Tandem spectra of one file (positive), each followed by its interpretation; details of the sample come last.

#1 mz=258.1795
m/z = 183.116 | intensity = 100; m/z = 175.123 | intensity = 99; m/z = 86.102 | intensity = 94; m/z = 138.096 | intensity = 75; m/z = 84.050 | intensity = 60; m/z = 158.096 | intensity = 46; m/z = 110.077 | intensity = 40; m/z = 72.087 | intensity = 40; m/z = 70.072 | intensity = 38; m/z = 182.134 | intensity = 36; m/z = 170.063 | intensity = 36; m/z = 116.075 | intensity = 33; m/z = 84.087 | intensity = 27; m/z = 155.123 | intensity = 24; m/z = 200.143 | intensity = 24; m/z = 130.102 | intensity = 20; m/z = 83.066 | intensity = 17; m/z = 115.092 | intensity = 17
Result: Unassigned. Eluted at 2.7 min.

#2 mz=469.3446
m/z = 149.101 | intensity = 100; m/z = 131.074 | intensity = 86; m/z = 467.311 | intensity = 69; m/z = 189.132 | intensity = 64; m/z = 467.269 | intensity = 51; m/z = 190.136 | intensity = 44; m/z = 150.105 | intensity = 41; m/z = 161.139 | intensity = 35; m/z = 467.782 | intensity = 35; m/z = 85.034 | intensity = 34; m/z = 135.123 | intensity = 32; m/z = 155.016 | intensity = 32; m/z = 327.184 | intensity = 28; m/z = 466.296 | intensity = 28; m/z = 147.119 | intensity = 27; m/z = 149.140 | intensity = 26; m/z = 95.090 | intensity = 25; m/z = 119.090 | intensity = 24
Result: Low-mass fragments fit 161.139 C6H17N4O+, 149.140 C5H17N4O+. Eluted at 6.6 min.

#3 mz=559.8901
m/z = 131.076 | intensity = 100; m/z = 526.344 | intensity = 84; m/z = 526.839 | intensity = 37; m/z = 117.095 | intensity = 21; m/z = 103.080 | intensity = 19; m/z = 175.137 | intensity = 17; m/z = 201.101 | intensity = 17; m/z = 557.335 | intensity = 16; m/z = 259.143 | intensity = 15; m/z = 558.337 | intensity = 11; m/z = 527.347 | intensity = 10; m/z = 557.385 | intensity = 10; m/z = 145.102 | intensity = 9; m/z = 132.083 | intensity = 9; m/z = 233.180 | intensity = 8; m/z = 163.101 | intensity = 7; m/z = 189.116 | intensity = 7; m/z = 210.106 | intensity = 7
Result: Low-mass fragments fit 145.102 C11H13+. Eluted at 7.1 min.

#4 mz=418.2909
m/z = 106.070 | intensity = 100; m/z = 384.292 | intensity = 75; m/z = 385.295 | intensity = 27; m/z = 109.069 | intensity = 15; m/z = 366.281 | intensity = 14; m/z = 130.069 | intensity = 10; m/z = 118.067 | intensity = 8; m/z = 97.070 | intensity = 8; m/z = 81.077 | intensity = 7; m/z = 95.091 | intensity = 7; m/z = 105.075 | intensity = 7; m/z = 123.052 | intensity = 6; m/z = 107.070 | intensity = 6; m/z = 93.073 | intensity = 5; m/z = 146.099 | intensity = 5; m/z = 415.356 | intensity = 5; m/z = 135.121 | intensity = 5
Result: Low-mass fragments fit 118.067 C8H8N+, 107.070 C4H11O3+. Eluted at 8.3 min.

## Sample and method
Source: Mus musculus
Acquired on: impact
Method: LC-MS C18 positive ESI, maXis Impact
Latitude and longitude as deposited: 32.84 N, 117.26 W
Treatment: uninfected control
Infection phase: post
Health: healthy
Time: day 7 post-infection
Material: feces
Extract: 50% methanol
